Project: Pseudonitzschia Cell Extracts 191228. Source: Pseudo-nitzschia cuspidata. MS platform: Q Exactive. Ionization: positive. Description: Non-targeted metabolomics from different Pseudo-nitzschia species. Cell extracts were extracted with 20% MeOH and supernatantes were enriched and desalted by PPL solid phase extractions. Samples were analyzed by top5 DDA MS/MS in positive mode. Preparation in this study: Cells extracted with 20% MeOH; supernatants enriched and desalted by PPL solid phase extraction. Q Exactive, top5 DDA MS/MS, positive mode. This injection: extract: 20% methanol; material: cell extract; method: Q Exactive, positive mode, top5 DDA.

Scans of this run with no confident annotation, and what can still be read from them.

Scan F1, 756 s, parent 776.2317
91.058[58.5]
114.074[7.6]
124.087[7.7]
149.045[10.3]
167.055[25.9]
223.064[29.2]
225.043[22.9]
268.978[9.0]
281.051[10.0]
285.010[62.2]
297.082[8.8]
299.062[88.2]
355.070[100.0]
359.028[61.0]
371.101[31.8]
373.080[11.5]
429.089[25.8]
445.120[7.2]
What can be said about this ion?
Reads as siloxane background ion. (p = 0.95)

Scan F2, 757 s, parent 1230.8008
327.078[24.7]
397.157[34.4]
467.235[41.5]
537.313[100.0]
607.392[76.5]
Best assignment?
Ion formula probably C76H114NO8P2+. Another ion of the same compound would help confirm this. Some main peaks are unassigned, so the spectrum may be mixed.

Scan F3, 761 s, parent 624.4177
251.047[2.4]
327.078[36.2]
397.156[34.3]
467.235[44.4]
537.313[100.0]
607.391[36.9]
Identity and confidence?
Ion C38H59NO4P+, likely [M+NH4]+ of C38H55O4P; structure open. (p = 0.78).
Annotated peaks: 397.156 = C23H26O4P+; 467.235 = C28H36O4P+; 537.313 = C33H46O4P+; 607.391 = C38H56O4P+
Chance of each structure for C38H55O4P [M+NH4]+: CCC(C)(C)c1ccc(OP(=O)(Oc2ccccc2)Oc2ccc(C(C)(C)CC)cc2C(C)(C)CC)c(C(C)(C)CC)c1 (in silico), p=12%; CCC(C)(C)c1ccc(OP(=O)(Oc2ccc(C(C)(C)CC)cc2)Oc2ccc(C(C)(C)CC)cc2C(C)(C)CC)cc1 (in silico), p=3%; none of these, p=85%

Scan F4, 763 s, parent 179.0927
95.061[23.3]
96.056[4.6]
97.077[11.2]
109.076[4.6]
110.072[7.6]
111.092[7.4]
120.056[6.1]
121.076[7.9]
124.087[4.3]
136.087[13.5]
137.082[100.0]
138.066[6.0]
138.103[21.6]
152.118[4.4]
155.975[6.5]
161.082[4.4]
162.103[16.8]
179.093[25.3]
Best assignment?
Ion C8H11N4O+, likely [M+H]+ of C8H10N4O; structure open. (p = 0.81).
Annotated peaks: 95.061 = C5H7N2+; 96.056 = C4H6N3+; 97.077 = C5H9N2+; 109.076 = C6H9N2+; 110.072 = C5H8N3+; 111.092 = C6H11N2+; 120.056 = C6H6N3+; 121.076 = C7H9N2+; 124.087 = C6H10N3+; 136.087 = C7H10N3+; 137.082 = C6H9N4+; 138.066 = C6H8N3O+; 161.082 = C8H9N4+; 179.093 = C8H11N4O+ precursor

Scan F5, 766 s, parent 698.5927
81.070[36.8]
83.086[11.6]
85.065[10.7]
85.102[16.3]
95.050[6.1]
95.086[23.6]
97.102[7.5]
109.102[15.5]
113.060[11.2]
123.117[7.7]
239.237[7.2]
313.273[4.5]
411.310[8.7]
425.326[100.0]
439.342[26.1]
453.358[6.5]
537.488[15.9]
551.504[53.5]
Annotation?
Ion C41H80NO7+, likely [M+NH4]+ of C41H76O7; structure open. Likely class: Glycerolipids. (p = 0.93).
Annotated peaks: 81.070 = C6H9+; 83.086 = C6H11+; 85.065 = C5H9O+; 85.102 = C6H13+; 95.050 = C6H7O+; 95.086 = C7H11+; 97.102 = C7H13+; 109.102 = C8H13+; 113.060 = C6H9O2+; 123.117 = C9H15+; 239.237 = C16H31O+; 411.310 = C24H43O5+; 425.326 = C25H45O5+; 439.342 = C26H47O5+; 453.358 = C27H49O5+; 537.488 = C34H65O4+; 551.504 = C35H67O4+

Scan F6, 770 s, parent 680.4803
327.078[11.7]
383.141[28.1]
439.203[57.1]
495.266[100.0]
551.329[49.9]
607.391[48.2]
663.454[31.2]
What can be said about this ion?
Tentatively Tris(2,4-di-tert-butylphenyl)phosphate, CC(C)(C)c1ccc(OP(=O)(Oc2ccc(C(C)(C)C)cc2C(C)(C)C)Oc2ccc(C(C)(C)C)cc2C(C)(C)C)c(C(C)(C)C)c1 (C42H63O4P, [M+NH4]+). Likely class: Organic phosphoric acids and derivatives. (p = 0.62).
Annotated peaks: 383.141 = C22H24O4P+; 439.203 = C26H32O4P+; 495.266 = C30H40O4P+; 551.329 = C34H48O4P+; 607.391 = C38H56O4P+; 663.454 = C42H64O4P+
Chance of each structure for C42H63O4P [M+NH4]+: Tris(2,4-di-tert-butylphenyl)phosphate, CC(C)(C)c1ccc(OP(=O)(Oc2ccc(C(C)(C)C)cc2C(C)(C)C)Oc2ccc(C(C)(C)C)cc2C(C)(C)C)c(C(C)(C)C)c1, p=62%; none of these, p=38%

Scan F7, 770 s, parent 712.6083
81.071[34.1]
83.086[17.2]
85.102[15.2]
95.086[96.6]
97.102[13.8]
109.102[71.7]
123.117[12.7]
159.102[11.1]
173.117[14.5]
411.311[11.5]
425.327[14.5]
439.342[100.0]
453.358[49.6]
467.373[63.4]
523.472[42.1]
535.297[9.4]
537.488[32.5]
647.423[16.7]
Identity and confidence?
Ion formula probably C42H82NO7+.
Annotated peaks: 81.071 = C6H9+; 83.086 = C6H11+; 85.102 = C6H13+; 95.086 = C7H11+; 97.102 = C7H13+; 109.102 = C8H13+; 123.117 = C9H15+; 159.102 = C8H15O3+; 173.117 = C9H17O3+; 411.311 = C24H43O5+; 425.327 = C25H45O5+; 439.342 = C26H47O5+; 453.358 = C27H49O5+; 467.373 = C28H51O5+; 523.472 = C33H63O4+; 537.488 = C34H65O4+

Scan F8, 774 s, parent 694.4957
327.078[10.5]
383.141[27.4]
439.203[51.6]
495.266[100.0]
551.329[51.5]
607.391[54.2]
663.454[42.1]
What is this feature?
Neutral losses: CH5N to 663.454. Tentative formulas, best first: C43H69NO4P+ (score 0.17, explains 100%).

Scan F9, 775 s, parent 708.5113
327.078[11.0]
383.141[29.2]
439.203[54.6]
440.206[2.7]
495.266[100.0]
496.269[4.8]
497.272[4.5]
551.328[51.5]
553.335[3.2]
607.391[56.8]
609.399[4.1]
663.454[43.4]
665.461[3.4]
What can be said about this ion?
Tentative formulas, best first: C44H71NO4P+ (score 0.26, explains 72%).

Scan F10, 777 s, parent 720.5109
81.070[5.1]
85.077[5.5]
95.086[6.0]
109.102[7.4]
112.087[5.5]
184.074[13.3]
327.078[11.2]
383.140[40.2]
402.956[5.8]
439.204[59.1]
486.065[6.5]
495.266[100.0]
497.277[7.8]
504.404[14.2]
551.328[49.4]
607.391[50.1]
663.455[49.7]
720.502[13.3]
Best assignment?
Fragments with one fitting formula: 109.102 C8H13+, 95.086 C7H11+, 85.077 C4H9N2+, 81.070 C6H9+.

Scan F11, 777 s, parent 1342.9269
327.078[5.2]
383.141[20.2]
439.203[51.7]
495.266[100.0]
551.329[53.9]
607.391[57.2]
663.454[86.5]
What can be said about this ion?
Ion formula probably C84H130NO8P2+. Another ion of the same compound would help confirm this. Some main peaks are unassigned, so the spectrum may be mixed.

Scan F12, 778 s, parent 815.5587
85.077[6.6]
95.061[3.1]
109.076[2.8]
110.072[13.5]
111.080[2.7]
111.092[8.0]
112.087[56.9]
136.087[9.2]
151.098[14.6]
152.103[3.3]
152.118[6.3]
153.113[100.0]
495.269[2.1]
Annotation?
Fragments with one fitting formula: 153.113 C7H13N4+, 152.118 C8H14N3+, 151.098 C7H11N4+, 136.087 C7H10N3+, 112.087 C5H10N3+, 111.092 C6H11N2+, 110.072 C5H8N3+, 85.077 C4H9N2+.

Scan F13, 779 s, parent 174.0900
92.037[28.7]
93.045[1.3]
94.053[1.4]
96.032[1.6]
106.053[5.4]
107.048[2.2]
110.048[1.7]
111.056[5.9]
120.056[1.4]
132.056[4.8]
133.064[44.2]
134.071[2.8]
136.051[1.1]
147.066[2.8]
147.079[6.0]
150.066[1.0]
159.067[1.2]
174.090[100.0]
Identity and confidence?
Neutral losses: HCN to 147.079. Fragments with one fitting formula: 147.066 C7H7N4+, 134.071 C7H8N3+, 132.056 C7H6N3+.

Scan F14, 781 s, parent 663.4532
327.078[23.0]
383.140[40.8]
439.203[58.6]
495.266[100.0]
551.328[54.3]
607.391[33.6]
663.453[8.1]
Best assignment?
The ion is C42H64O4P+.

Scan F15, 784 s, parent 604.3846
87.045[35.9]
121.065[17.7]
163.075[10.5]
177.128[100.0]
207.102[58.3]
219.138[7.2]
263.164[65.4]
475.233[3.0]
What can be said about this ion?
[M+NH4]+ of C34H50O8, probably Cc1cc(CCC(=O)OCCOCCOCCOC(=O)CCc2cc(C)c(O)c(C(C)(C)C)c2)cc(C(C)(C)C)c1O. (p = 0.85).
Annotated peaks: 87.045 = C4H7O2+; 121.065 = C8H9O+; 163.075 = C10H11O2+; 177.128 = C12H17O+; 207.102 = C12H15O3+; 219.138 = C14H19O2+; 263.164 = C16H23O3+
Chance of each structure for C34H50O8 [M+NH4]+: Cc1cc(CCC(=O)OCCOCCOCCOC(=O)CCc2cc(C)c(O)c(C(C)(C)C)c2)cc(C(C)(C)C)c1O, p=85%; none of these, p=15%

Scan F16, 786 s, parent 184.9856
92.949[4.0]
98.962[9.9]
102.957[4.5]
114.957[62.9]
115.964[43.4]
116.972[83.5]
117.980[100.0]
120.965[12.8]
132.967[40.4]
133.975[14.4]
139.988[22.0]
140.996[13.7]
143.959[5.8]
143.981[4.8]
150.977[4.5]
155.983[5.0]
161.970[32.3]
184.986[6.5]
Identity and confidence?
Reads as inorganic or metal-containing ion. (p = 0.80)

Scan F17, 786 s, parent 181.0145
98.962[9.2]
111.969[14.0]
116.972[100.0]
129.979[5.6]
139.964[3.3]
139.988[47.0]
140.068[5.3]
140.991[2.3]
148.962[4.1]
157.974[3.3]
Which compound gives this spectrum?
Reads as inorganic or metal-containing ion. (p = 0.80)

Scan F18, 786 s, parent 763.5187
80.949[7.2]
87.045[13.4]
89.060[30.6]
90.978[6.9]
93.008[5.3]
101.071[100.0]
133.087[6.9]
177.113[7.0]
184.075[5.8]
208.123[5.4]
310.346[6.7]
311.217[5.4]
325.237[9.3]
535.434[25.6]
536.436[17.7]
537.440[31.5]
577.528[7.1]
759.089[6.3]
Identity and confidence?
Fragments with one fitting formula: 133.087 C6H13O3+, 101.071 C4H9N2O+, 89.060 C4H9O2+, 87.045 C4H7O2+. Possible markers: 89.060 (polyethylene glycol unit).

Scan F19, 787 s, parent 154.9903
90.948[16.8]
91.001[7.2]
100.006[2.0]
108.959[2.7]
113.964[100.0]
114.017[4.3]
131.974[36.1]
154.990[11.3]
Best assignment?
Reads as inorganic or metal-containing ion. (p = 0.80)

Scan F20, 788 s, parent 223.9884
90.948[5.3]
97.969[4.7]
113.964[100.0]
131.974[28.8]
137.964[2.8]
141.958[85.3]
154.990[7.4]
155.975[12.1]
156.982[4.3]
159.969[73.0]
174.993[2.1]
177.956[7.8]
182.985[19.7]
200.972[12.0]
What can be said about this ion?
Reads as inorganic or metal-containing ion. (p = 0.80)

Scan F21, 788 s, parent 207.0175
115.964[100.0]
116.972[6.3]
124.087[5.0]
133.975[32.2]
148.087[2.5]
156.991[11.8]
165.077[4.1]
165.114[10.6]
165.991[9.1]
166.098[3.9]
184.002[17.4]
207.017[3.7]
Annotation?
Unassigned.

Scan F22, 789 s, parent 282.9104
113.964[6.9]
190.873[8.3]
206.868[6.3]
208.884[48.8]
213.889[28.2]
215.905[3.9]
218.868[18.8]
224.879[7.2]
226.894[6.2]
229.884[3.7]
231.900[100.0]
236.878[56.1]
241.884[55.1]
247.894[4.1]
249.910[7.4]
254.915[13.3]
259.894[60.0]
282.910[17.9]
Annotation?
Reads as inorganic or metal-containing ion. (p = 0.80)

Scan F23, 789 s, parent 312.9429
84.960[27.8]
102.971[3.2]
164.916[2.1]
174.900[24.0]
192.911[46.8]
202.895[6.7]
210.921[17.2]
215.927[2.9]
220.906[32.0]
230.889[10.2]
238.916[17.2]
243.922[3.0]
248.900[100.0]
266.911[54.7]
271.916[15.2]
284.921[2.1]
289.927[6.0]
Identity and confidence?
Reads as inorganic or metal-containing ion. (p = 0.80)

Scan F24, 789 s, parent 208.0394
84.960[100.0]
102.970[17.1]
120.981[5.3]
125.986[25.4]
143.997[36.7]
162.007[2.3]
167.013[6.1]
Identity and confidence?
Probably not a sample metabolite as such: calcium adduct ion, CaC7H10N3O2+. (p = 0.80)

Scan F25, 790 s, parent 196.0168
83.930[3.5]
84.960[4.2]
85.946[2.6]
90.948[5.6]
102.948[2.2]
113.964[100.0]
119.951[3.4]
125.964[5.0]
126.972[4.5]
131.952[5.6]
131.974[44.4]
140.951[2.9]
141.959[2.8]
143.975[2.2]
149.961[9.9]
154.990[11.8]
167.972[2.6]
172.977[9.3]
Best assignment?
Probably not a sample metabolite as such: iron adduct ion, FeC6H10N3O+. (p = 0.83)
